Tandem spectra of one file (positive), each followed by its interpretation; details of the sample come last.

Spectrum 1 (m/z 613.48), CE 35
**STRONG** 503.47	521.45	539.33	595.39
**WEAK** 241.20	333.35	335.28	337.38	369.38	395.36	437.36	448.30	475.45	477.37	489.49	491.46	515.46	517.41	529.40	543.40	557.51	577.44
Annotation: Best ion formula, uncertain: C39H65O5+. This spectrum alone may not be enough to confirm it. It comes off at 45.1 min.

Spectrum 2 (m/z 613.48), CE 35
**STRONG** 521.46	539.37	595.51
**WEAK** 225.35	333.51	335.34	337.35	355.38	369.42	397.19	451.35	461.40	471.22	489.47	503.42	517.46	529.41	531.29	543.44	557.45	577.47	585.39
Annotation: Best ion formula, uncertain: C39H65O5+. This spectrum alone may not be enough to confirm it. It comes off at 45.1 min.

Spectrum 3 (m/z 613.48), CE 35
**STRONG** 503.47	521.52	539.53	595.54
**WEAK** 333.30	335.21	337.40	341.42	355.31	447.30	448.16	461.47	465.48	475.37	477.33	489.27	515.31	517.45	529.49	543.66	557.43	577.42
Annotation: Best ion formula, uncertain: C39H65O5+. This spectrum alone may not be enough to confirm it. It comes off at 45.2 min.

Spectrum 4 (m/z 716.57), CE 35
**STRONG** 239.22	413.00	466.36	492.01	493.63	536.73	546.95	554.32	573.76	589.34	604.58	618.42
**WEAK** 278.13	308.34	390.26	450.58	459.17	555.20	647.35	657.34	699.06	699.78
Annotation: Best ion formula, uncertain: C40H78NO9+. This spectrum alone may not be enough to confirm it. It comes off at 48.1 min.

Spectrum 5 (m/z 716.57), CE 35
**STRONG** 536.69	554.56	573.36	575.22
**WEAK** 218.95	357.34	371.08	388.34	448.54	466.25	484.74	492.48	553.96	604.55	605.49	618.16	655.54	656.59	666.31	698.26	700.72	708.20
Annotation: Best ion formula, uncertain: C40H78NO9+. This spectrum alone may not be enough to confirm it. It comes off at 48.1 min.

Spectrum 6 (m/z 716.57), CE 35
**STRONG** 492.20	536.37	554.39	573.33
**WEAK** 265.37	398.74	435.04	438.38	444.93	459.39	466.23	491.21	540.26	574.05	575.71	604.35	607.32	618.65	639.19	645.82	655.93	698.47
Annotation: Best ion formula, uncertain: C40H78NO9+. This spectrum alone may not be enough to confirm it. It comes off at 48.2 min.

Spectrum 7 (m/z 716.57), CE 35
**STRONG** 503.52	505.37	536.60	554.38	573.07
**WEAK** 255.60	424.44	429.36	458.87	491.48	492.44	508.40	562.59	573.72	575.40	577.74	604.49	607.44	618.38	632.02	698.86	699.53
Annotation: Best ion formula, uncertain: C40H78NO9+. This spectrum alone may not be enough to confirm it. It comes off at 48.2 min.

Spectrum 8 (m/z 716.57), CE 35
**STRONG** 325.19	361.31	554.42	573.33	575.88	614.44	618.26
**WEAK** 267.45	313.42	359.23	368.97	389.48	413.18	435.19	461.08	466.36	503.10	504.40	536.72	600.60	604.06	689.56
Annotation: Best ion formula, uncertain: C40H78NO9+. This spectrum alone may not be enough to confirm it. It comes off at 48.3 min.
